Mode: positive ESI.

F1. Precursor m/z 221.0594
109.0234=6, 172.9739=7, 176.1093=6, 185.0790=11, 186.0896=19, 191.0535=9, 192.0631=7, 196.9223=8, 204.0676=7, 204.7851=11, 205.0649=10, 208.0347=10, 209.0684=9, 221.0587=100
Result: Composition C10H10ClN4+; not identified further. A better scan would help confirm this. RT = 1.4 min

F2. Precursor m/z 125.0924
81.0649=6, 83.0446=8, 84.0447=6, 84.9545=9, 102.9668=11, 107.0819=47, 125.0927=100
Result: Best ion formula, uncertain: C6H14NaO+. A better scan would help confirm this. RT = 1.5 min

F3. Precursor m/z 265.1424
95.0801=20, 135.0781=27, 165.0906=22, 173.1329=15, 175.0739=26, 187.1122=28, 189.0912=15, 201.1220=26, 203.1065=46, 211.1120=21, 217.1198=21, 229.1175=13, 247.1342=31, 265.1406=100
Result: C15H21O4+; most likely C15H20O4 as [M+H]+. No structure assigned. RT = 2.2 min

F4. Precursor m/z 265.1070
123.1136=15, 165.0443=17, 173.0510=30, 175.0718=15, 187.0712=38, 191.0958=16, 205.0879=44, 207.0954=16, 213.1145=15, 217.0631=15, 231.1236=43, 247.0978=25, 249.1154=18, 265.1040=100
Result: Composition C14H17O5+; not identified further. A better scan would help confirm this. Much of the strong signal is not assigned to this ion. RT = 2.5 min

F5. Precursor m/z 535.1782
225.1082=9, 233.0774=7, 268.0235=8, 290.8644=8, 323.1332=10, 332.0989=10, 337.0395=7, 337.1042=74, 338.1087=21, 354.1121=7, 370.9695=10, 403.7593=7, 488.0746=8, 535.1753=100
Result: Best ion formula, uncertain: C25H26F3N4O6+. A better scan would help confirm this. RT = 2.0 min.
Assigned peaks: 332.0989 C17H13F3N3O+; 535.1753 C25H26F3N4O6+ (precursor)

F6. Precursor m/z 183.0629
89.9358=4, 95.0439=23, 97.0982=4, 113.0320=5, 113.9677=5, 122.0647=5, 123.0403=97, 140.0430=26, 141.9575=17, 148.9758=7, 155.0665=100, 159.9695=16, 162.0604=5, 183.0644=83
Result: Best ion formula, uncertain: C9H11O4+. A better scan would help confirm this. RT = 2.5 min

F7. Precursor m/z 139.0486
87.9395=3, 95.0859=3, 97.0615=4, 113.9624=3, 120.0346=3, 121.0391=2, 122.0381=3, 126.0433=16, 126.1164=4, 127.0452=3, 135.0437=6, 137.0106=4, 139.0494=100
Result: Composition C6H7N2O2+; not identified further. A better scan would help confirm this. RT = 2.0 min

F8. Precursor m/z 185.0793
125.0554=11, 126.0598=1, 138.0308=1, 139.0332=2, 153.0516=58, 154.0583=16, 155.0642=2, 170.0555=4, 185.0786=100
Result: Composition C9H13O4+; not identified further. RT = 2.2 min

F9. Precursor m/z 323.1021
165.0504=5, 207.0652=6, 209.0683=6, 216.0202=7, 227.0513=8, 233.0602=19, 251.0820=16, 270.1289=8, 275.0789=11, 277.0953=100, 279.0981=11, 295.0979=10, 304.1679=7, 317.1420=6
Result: Best ion formula, uncertain: C18H15N2O4+. RT = 2.0 min.
Assigned peaks: 207.0652 C11H11O4+; 209.0683 C13H9N2O+; 233.0602 C16H9O2+; 251.0820 C15H11N2O2+; 275.0789 C17H11N2O2+; 277.0953 C17H13N2O2+

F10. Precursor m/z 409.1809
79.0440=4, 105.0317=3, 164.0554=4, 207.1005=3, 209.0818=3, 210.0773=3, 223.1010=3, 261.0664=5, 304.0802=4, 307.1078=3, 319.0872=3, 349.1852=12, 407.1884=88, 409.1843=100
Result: Best ion formula, uncertain: C19H30NaO8+. Another ion of the same compound would help confirm this. RT = 2.4 min

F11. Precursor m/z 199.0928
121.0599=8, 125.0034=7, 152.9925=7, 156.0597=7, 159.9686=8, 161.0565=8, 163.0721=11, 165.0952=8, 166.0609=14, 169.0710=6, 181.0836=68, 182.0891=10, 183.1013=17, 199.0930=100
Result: Precursor loses 2 H2O to 163.0721. RT = 2.1 min

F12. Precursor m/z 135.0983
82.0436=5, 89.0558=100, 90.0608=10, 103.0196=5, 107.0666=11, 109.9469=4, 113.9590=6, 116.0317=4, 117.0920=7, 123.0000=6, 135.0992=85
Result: Precursor loses C2H4 to 107.0666, C2H6O to 89.0558. RT = 1.3 min

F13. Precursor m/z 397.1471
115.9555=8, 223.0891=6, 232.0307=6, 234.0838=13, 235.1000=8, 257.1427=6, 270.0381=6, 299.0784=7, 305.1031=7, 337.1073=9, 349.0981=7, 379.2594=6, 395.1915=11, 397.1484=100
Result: Best ion formula, uncertain: C17H26NaO9+. This spectrum alone may not be enough to confirm it. RT = 2.3 min

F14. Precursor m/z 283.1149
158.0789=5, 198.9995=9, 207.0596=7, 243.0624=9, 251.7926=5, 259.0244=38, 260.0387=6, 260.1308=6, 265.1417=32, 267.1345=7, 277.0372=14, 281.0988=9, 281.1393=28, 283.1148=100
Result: Unknown. RT = 2.4 min

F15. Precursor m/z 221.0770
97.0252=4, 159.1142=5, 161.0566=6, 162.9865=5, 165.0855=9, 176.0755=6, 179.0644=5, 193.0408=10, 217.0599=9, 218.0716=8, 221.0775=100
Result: Best ion formula, uncertain: C10H14NaO4+. Another ion of the same compound would help confirm this. RT = 2.3 min

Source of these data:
Sample origin: Homo sapiens
MS platform: maXis
This injection: clinical group: healthy; material: skin
Project: DrugMetabolism
Accession: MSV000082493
